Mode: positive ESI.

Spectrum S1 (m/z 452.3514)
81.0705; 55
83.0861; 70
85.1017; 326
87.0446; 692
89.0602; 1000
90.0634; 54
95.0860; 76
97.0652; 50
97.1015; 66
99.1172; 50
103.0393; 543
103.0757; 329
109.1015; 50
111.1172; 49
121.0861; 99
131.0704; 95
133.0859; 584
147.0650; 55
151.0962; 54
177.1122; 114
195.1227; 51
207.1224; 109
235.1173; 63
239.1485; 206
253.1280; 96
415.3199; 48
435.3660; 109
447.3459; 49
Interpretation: Small ions: 131.0704 C6H11O3+, 121.0861 C5H13O3+, 103.0757 C5H11O2+, 103.0393 C4H7O3+, 99.1172 C7H15+, 97.1015 C7H13+, 97.0652 C6H9O+, 95.0860 C7H11+, 89.0602 C4H9O2+, 87.0446 C4H7O2+, 85.1017 C6H13+, 83.0861 C6H11+, 81.0705 C6H9+. Possible markers: 89.0602 (polyethylene glycol unit). No confident formula. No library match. Observed at 5.7 min.

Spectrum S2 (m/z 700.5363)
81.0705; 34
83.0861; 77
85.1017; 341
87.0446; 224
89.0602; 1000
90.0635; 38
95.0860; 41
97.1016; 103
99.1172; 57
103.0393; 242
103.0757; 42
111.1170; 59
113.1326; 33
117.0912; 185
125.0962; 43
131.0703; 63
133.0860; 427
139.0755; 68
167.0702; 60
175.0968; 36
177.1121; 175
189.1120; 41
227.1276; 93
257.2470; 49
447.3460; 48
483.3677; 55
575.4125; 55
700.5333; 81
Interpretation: Formula candidates: C39H74NO9+, score 0.79. If right, neutral C39H73NO9, [M+H]+. Under C39H74NO9+: main product ions: 483.3677 C28H51O6+, 257.2470 C16H33O2+, 227.1276 C12H19O4+, 189.1120 C9H17O4+, 167.0702 C9H11O3+, 139.0755 C8H11O2+, 131.0703 C6H11O3+, 125.0962 C8H13O+, 117.0912 C6H13O2+, 111.1170 C8H15+, 103.0757 C5H11O2+, 103.0393 C4H7O3+, 99.1172 C7H15+, 97.1016 C7H13+, 95.0860 C7H11+, 87.0446 C4H7O2+, 85.1017 C6H13+, 83.0861 C6H11+. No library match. Observed at 5.8 min.

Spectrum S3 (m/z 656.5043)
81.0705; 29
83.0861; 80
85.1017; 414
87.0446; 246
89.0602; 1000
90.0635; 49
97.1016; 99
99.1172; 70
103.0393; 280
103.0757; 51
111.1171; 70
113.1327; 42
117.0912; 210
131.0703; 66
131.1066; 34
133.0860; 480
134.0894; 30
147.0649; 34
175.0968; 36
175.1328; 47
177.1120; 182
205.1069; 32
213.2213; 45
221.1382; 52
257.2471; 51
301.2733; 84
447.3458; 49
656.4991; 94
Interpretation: Small ions: 131.0703 C6H11O3+, 117.0912 C6H13O2+, 111.1171 C8H15+, 103.0757 C5H11O2+, 103.0393 C4H7O3+, 99.1172 C7H15+, 97.1016 C7H13+, 89.0602 C4H9O2+, 87.0446 C4H7O2+, 85.1017 C6H13+, 83.0861 C6H11+. Possible markers: 89.0602 (polyethylene glycol unit). No confident formula. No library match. Observed at 5.8 min.

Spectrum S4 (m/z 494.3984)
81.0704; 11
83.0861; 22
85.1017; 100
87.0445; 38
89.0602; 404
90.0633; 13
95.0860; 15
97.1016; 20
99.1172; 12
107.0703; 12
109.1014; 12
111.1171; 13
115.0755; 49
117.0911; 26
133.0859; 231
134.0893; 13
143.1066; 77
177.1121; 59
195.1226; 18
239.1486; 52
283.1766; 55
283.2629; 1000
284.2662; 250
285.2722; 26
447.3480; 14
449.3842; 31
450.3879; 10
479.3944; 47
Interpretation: Small ions: 143.1066 C8H15O2+, 89.0602 C4H9O2+, 85.1017 C6H13+. Possible markers: 89.0602 (polyethylene glycol unit). No confident formula. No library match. Observed at 5.9 min.

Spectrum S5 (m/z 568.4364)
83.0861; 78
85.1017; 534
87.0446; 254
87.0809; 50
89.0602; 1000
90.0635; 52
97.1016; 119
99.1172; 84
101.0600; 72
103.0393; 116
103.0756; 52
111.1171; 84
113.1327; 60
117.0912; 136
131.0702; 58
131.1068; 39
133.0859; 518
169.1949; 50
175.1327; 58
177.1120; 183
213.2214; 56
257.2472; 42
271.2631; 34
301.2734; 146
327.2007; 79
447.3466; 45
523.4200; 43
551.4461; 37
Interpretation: Small ions: 169.1949 C12H25+, 131.0702 C6H11O3+, 117.0912 C6H13O2+, 113.1327 C8H17+, 111.1171 C8H15+, 103.0756 C5H11O2+, 103.0393 C4H7O3+, 101.0600 C5H9O2+, 99.1172 C7H15+, 97.1016 C7H13+, 89.0602 C4H9O2+, 87.0446 C4H7O2+, 85.1017 C6H13+, 83.0861 C6H11+. Possible markers: 89.0602 (polyethylene glycol unit). No confident formula. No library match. Observed at 5.9 min.

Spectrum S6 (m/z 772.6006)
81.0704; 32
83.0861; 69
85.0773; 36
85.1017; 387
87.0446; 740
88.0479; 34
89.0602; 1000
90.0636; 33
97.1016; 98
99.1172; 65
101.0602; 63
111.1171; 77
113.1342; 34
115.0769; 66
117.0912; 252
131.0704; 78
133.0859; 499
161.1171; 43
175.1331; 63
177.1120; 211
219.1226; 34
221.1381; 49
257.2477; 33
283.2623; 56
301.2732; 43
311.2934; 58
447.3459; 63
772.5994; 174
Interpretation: Small ions: 131.0704 C6H11O3+, 117.0912 C6H13O2+, 111.1171 C8H15+, 101.0602 C5H9O2+, 99.1172 C7H15+, 97.1016 C7H13+, 89.0602 C4H9O2+, 87.0446 C4H7O2+, 85.1017 C6H13+, 83.0861 C6H11+. Possible markers: 89.0602 (polyethylene glycol unit). No confident formula. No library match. Observed at 6.0 min.

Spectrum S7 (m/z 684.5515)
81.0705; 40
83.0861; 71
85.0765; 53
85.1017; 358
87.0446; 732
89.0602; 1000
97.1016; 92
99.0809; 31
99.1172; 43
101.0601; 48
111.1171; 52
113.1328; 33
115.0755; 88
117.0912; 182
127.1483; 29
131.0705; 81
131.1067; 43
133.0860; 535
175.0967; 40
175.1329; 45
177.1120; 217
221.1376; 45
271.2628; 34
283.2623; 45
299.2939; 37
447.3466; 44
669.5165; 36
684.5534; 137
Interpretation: Small ions: 131.0705 C6H11O3+, 117.0912 C6H13O2+, 115.0755 C6H11O2+, 111.1171 C8H15+, 97.1016 C7H13+, 89.0602 C4H9O2+, 87.0446 C4H7O2+, 85.1017 C6H13+, 85.0765 C4H9N2+, 83.0861 C6H11+. Possible markers: 89.0602 (polyethylene glycol unit). No confident formula. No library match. Observed at 6.0 min.

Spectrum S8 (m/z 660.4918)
81.0704; 105 "C6H9+"
83.0861; 186 "C6H11+"
85.1017; 259 "C6H13+"
87.0446; 138 "C4H7O2+"
89.0602; 1000 "C4H9O2+"
95.0860; 106 "C7H11+"
97.1016; 345 "C7H13+"
107.0858; 111 "C8H11+"
117.0912; 123 "C6H13O2+"
125.0962; 485 "C8H13O+"
133.0859; 531
143.1065; 76 "C8H15O2+"
167.0101; 101
171.1012; 83 "C9H15O3+"
177.1120; 180 "C8H17O4+"
189.1120; 509 "C9H17O4+"
227.1275; 409 "C12H19O4+"
245.1378; 129 "C12H21O5+"
267.0990; 182
313.2733; 175 "C19H37O3+"
367.1875; 164
369.2270; 313
387.2373; 288
455.3730; 179
483.3674; 256
484.3722; 79
625.4667; 246
626.4705; 133
Interpretation: Best ion formula, uncertain: C32H70NO12+. This scan alone may not settle the call. Estimated probability 0.69. Observed at 6.0 min.
Possible structures for C32H66O12 [M+NH4]+ (probability): CCCCCCCCCCOCCOCCOCCOCCOCCOCCOCCOCCOCCOCCOCCO: 0.24; something else: 0.76

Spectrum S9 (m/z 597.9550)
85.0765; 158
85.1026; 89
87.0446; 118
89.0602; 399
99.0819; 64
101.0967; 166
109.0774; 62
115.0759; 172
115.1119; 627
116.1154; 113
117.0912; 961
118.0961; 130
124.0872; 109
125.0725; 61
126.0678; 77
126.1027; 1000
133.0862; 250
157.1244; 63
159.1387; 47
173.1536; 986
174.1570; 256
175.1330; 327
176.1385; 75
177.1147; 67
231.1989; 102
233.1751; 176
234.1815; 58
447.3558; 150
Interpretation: Small ions: 126.1027 C6H12N3+, 117.0912 C6H13O2+, 115.1119 C7H15O+, 115.0759 C6H11O2+, 101.0967 C6H13O+, 89.0602 C4H9O2+, 87.0446 C4H7O2+, 85.0765 C4H9N2+. Possible markers: 89.0602 (polyethylene glycol unit). No confident formula. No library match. Observed at 6.6 min.

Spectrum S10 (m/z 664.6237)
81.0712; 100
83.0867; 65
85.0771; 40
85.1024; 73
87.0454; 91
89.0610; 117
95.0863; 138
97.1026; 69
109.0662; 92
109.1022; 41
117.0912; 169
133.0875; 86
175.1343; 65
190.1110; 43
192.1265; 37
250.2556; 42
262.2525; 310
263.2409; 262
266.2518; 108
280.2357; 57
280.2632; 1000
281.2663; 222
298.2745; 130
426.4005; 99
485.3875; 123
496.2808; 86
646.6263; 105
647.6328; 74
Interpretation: Small ions: 117.0912 C6H13O2+, 95.0863 C7H11+. Formula candidates: C42H82NO4+, score 0.42. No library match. Observed at 6.6 min.

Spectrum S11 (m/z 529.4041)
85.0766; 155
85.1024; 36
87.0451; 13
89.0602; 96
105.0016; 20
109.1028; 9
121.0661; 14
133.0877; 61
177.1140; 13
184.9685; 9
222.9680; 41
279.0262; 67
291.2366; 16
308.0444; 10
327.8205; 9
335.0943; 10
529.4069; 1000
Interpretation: Small ions: 89.0602 C4H9O2+, 85.0766 C4H9N2+. Possible markers: 89.0602 (polyethylene glycol unit). No confident formula. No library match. Observed at 6.7 min.

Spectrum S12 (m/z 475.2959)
81.0713; 27
85.0769; 39
89.0609; 54
112.0882; 29
131.0356; 25
133.0870; 25
166.1614; 28
171.0649; 25
203.1559; 26
219.7776; 23
247.8168; 25
251.0464; 789 "C12H12O4P+"
252.0536; 134 "C12H13O4P+•"
307.0551; 26
307.1092; 760 "C16H20O4P+"
308.1177; 118 "C16H21O4P+•"
322.1476; 24
347.1836; 146
363.1715; 1000 "C20H28O4P+"
364.1741; 247
403.2484; 31
419.2331; 237 "C24H36O4P+"
420.2445; 51
421.1040; 28
425.3669; 28
470.7233; 24
Interpretation: C28H44O4P+; most likely C28H43O4P as [M+H]+. No structure assigned. Estimated probability 0.90. Observed at 6.9 min.
Possible structures for C28H43O4P [M+H]+ (probability): bis(2,4-ditert-butylphenyl) hydrogen phosphate, CC(C)(C)c1ccc(OP(=O)(O)Oc2ccc(C(C)(C)C)cc2C(C)(C)C)c(C(C)(C)C)c1: 0.30; bis(2,6-ditert-butylphenyl) hydrogen phosphate, CC(C)(C)c1cccc(C(C)(C)C)c1OP(=O)(O)Oc1c(C(C)(C)C)cccc1C(C)(C)C: 0.07; CC(C)(C)CC(C)(C)c1ccc(OP(=O)(O)Oc2ccc(C(C)(C)CC(C)(C)C)cc2)cc1: 0.04; bis(3,5-ditert-butylphenyl) hydrogen phosphate, CC(C)(C)c1cc(OP(=O)(O)Oc2cc(C(C)(C)C)cc(C(C)(C)C)c2)cc(C(C)(C)C)c1: 0.03; something else: 0.56

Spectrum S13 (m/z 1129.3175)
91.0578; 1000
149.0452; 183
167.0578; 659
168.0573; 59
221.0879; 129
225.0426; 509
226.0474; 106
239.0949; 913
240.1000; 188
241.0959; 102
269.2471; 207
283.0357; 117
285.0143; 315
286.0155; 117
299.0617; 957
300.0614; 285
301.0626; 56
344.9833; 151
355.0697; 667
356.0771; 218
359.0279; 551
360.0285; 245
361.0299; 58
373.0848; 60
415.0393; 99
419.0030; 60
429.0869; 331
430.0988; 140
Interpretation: Reads as siloxane background ion. Estimated probability 0.95. Observed at 7.0 min.

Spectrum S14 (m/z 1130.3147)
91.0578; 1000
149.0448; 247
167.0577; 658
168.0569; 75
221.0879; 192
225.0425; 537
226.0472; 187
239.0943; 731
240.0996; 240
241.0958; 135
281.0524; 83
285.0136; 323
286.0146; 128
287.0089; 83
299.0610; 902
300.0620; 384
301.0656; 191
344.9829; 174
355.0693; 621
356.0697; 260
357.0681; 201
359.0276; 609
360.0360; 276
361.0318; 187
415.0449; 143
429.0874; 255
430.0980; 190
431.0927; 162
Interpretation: Reads as siloxane background ion. Estimated probability 0.95. Observed at 7.1 min.

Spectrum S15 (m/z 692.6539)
81.0711; 154
83.0867; 60
87.0453; 147
89.0608; 64
95.0867; 117
97.1024; 138
99.0815; 59
101.0971; 58 "C6H13O+"
109.0659; 69
115.0767; 179
115.1124; 200 "C7H15O+"
117.0911; 526 "C6H13O2+"
173.1535; 383 "C10H21O2+"
175.1350; 149 "C12H17N+•"
233.1774; 57
262.2530; 245 "C18H32N+"
263.2404; 166
280.2632; 1000 "C18H34NO+"
281.2712; 178
283.2656; 60
290.2881; 128
291.2717; 150
298.2772; 139
308.2949; 417 "C20H38NO+"
412.4201; 63
454.4277; 98 "C28H56NO3+"
674.6508; 102
675.6434; 65
Interpretation: Best ion formula, uncertain: C44H86NO4+. Estimated probability 0.78. Observed at 7.5 min.

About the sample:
Listed for the study as a whole: Homo sapiens, environmental samples
Instrument: Orbitrap (Q-Exactive)
Preparation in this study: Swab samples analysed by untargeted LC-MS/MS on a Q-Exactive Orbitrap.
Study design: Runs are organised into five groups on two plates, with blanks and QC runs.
Sample metadata: material: swab
